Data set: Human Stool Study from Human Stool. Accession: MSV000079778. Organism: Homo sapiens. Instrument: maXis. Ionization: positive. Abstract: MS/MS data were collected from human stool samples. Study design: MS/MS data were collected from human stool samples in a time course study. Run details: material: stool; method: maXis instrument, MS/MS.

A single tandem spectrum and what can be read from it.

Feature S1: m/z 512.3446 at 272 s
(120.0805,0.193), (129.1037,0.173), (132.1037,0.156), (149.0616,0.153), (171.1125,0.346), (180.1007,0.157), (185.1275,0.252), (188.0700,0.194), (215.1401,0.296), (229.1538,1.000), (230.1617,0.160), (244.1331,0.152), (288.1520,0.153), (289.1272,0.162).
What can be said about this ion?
Fragments with one fitting formula: 132.1037 C6H14NO2+. Formula: undetermined. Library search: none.
